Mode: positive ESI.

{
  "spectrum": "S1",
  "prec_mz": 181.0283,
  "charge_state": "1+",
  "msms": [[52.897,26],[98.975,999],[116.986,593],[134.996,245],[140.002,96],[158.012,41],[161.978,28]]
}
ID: Reads as calcium adduct ion (CaC6H9N2O2+). tR 2.8 min.

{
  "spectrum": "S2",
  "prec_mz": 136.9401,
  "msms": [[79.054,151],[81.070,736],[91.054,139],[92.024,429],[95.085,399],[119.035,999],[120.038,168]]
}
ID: Not annotated. tR 2.8 min.

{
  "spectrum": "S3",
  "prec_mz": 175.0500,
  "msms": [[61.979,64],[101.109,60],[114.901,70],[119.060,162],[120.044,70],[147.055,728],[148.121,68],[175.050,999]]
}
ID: C9H7N2O2+; most likely C9H6N2O2 as [M+H]+. No structure assigned. tR 2.9 min.
Ranked candidates for C9H6N2O2 [M+H]+: Toluene diisocyanate, Cc1ccc(N=C=O)cc1N=C=O 28%; 5-[(E)-(5-oxopyrrol-2-ylidene)methyl]pyrrol-2-one, O=C1C=CC(C=C2C=CC(=O)N2)=N1 4%; 6-methylquinoxaline-5,8-dione, CC1=CC(=O)c2nccnc2C1=O 3%; none of these 65%
Peak assignments: m/z 175.050 C9H7N2O2+ (precursor); m/z 147.055 C8H7N2O+ loss of CO; m/z 120.044 C7H6NO+ loss of C2HNO; m/z 119.060 C7H7N2+ loss of C2O2

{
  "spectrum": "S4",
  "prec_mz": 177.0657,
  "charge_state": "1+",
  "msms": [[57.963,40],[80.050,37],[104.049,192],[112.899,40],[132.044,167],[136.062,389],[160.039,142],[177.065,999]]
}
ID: Ion formula C9H9N2O2+; adduct and structure open. tR 2.9 min.
Peak assignments: m/z 177.065 C9H9N2O2+ (precursor); m/z 160.039 C9H6NO2+ loss of NH3; m/z 132.044 C8H6NO+ loss of CH3NO; m/z 104.049 C7H6N+ loss of C2H3NO2; m/z 80.050 C5H6N+ loss of C4H3NO2

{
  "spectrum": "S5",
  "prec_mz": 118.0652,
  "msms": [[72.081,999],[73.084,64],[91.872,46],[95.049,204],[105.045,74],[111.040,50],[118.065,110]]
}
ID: Ion formula C8H8N+; adduct and structure open. A better scan would help confirm this. Much of the strong signal is not assigned to this ion. tR 2.9 min.

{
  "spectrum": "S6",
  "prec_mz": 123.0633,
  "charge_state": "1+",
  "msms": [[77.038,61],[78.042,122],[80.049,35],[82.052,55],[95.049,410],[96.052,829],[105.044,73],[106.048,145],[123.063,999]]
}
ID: Ion formula C7H8NO+; adduct and structure open. The selected precursor is its M+1 isotope peak. tR 2.9 min.

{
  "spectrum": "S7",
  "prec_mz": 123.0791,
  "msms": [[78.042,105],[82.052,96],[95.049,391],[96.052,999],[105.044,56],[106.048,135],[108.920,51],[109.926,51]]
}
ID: By mass alone: 95.049 C6H7O+. tR 2.9 min.

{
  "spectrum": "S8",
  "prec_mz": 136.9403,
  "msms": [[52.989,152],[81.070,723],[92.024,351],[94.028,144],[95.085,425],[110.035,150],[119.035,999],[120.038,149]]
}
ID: No annotation. tR 2.9 min.

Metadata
Mass spectrometer: Thermo Fusion
Run type: standard
Material: metabolite standards
Method: positive ion mode
Title: THSTI Mass Spectral Library for Metabolomics
Accession: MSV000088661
